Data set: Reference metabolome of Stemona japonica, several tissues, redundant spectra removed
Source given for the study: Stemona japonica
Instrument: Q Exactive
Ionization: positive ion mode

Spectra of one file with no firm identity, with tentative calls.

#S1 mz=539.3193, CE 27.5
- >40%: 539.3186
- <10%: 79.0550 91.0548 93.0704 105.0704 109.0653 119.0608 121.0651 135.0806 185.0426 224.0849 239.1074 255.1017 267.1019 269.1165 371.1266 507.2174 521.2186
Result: Fragments with one fitting formula: 135.0806 C9H11O+, 121.0651 C8H9O+, 119.0608 C7H7N2+, 109.0653 C7H9O+, 105.0704 C8H9+, 93.0704 C7H9+, 91.0548 C7H7+.

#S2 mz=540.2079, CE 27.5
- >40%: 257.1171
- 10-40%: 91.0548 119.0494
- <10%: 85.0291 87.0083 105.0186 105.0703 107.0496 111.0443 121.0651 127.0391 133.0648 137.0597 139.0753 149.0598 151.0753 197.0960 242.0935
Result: Tentative composition C25H34NO12+.
Annotated peaks: 257.1171 C16H17O3+; 139.0753 C8H11O2+; 133.0648 C9H9O+; 127.0391 C6H7O3+; 119.0494 C8H7O+; 105.0703 C8H9+; 105.0186 C3H5O4+; 91.0548 C7H7+; 85.0291 C4H5O2+

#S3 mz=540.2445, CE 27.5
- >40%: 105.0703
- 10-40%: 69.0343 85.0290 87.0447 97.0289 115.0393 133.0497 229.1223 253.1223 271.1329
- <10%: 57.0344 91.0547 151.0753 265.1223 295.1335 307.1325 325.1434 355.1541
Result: Ion C26H38NO11+, likely [M+NH4]+ of C26H34O11; structure open.
Annotated peaks: 295.1335 C19H19O3+; 271.1329 C17H19O3+; 265.1223 C18H17O2+; 253.1223 C17H17O2+; 229.1223 C15H17O2+; 151.0753 C9H11O2+; 133.0497 C5H9O4+; 115.0393 C5H7O3+; 105.0703 C8H9+; 97.0289 C5H5O2+; 91.0547 C7H7+; 87.0447 C4H7O2+; 85.0290 C4H5O2+; 69.0343 C4H5O+; 57.0344 C3H5O+

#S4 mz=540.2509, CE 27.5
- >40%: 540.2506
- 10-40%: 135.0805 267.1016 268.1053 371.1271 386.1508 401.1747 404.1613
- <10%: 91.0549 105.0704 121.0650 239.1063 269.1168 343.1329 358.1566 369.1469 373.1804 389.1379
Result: Fragments with one fitting formula: 135.0805 C9H11O+, 121.0650 C8H9O+, 105.0704 C8H9+, 91.0549 C7H7+.

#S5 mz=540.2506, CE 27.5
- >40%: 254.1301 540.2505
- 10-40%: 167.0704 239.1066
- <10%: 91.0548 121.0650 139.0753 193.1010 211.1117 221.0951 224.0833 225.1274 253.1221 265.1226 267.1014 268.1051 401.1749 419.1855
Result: Fragments with one fitting formula: 167.0704 C9H11O3+, 121.0650 C8H9O+.

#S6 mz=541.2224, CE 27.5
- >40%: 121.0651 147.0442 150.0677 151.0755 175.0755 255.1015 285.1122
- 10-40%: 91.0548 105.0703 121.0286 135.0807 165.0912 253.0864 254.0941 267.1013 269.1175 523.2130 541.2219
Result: Tentative composition C33H33O7+.
Annotated peaks: 541.2219 C33H33O7+ precursor; 523.2130 C33H31O6+ (H2O lost); 285.1122 C17H17O4+; 269.1175 C17H17O3+; 267.1013 C17H15O3+; 255.1015 C16H15O3+; 254.0941 C16H14O3+•; 253.0864 C16H13O3+; 175.0755 C11H11O2+; 165.0912 C10H13O2+; 151.0755 C9H11O2+; 150.0677 C9H10O2+•; 147.0442 C9H7O2+; 135.0807 C9H11O+; 121.0651 C8H9O+; 121.0286 C7H5O2+; 105.0703 C8H9+; 91.0548 C7H7+

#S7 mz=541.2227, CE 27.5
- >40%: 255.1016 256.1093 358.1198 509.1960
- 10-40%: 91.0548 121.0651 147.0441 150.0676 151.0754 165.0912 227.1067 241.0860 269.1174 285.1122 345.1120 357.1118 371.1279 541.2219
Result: Tentative composition C33H33O7+.
Annotated peaks: 541.2219 C33H33O7+ precursor; 509.1960 C32H29O6+ (CH4O lost); 371.1279 C24H19O4+ (C9H14O3 lost); 358.1198 C23H18O4+•; 357.1118 C23H17O4+ (C10H16O3 lost); 345.1120 C22H17O4+ (C11H16O3 lost); 285.1122 C17H17O4+; 269.1174 C17H17O3+; 256.1093 C16H16O3+•; 255.1016 C16H15O3+; 241.0860 C15H13O3+; 227.1067 C15H15O2+; 165.0912 C10H13O2+; 151.0754 C9H11O2+; 150.0676 C9H10O2+•; 147.0441 C9H7O2+; 121.0651 C8H9O+; 91.0548 C7H7+

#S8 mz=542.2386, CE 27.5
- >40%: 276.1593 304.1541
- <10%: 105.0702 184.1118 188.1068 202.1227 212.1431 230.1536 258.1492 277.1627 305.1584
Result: Tentative composition C29H36NO9+.
Annotated peaks: 304.1541 C17H22NO4+; 276.1593 C16H22NO3+; 258.1492 C16H20NO2+; 202.1227 C13H16NO+

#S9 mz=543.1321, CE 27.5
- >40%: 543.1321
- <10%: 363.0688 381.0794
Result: Ion C21H28NaO15+, likely [M+Na]+ of C21H28O15; structure open.
Annotated peaks: 543.1321 C21H28NaO15+ precursor; 381.0794 C15H18NaO10+ (C6H10O5 lost); 363.0688 C15H16NaO9+ (C6H12O6 lost)

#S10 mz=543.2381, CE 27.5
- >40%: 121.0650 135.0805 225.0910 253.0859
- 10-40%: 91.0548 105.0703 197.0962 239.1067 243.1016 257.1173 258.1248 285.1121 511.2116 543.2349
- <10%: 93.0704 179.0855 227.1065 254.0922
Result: Tentative composition C33H35O7+.
Annotated peaks: 543.2349 C33H35O7+ precursor; 511.2116 C32H31O6+ (CH4O lost); 285.1121 C17H17O4+; 258.1248 C16H18O3+•; 257.1173 C16H17O3+; 253.0859 C16H13O3+; 243.1016 C15H15O3+; 239.1067 C16H15O2+; 227.1065 C15H15O2+; 225.0910 C15H13O2+; 197.0962 C14H13O+; 179.0855 C14H11+; 135.0805 C9H11O+; 121.0650 C8H9O+; 105.0703 C8H9+; 93.0704 C7H9+; 91.0548 C7H7+

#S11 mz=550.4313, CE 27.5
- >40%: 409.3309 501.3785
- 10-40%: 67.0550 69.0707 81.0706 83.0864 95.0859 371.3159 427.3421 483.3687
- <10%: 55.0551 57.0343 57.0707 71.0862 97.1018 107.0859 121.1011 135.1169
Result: Fragments with one fitting formula: 135.1169 C10H15+, 121.1011 C9H13+, 107.0859 C8H11+, 97.1018 C7H13+, 95.0859 C7H11+, 71.0862 C5H11+. Formula candidates: C29H60NO8+ (score 0.28, explains 53%).

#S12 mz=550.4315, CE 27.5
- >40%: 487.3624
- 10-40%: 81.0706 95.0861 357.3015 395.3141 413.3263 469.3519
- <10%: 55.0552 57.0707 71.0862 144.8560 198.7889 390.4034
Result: Fragments with one fitting formula: 95.0861 C7H11+, 71.0862 C5H11+. Formula candidates: C29H60NO8+ (score 0.49, explains 41%).

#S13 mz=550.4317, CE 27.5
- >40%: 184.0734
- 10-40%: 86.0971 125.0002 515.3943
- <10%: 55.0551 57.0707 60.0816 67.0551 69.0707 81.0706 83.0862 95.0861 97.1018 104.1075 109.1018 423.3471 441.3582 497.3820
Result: Mass differences fit H2O + NH3 to 515.3943. Fragments with one fitting formula: 86.0971 C5H12N+.

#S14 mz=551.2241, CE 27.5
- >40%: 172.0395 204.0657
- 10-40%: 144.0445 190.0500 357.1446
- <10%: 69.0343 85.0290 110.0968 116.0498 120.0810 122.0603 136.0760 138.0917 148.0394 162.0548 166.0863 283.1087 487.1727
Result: Fragments with one fitting formula: 136.0760 C8H10NO+. Formula candidates: C26H35N2O11+ (score 0.32, explains 97%).

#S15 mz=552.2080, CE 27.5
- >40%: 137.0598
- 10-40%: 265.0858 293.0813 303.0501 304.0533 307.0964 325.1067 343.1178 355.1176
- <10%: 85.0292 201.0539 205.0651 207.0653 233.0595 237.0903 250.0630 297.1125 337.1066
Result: [M+NH4]+ of C26H30O12; a weak lead is Aegineoside, COc1cc(C2Oc3c(OC)cc(C=CC(=O)O)cc3C2CO)ccc1OC1OC(CO)C(O)C(O)C1O or something close to it. Likely class: 2-arylbenzofuran flavonoids.
Annotated peaks: 355.1176 C20H19O6+ (C6H15NO6 lost); 343.1178 C19H19O6+; 325.1067 C19H17O5+; 303.0501 C15H11O7+; 297.1125 C18H17O4+; 293.0813 C18H13O4+; 265.0858 C17H13O3+; 237.0903 C16H13O2+; 233.0595 C16H9O2+; 207.0653 C11H11O4+; 205.0651 C15H9O+; 201.0539 C12H9O3+; 137.0598 C8H9O2+; 85.0292 C4H5O2+
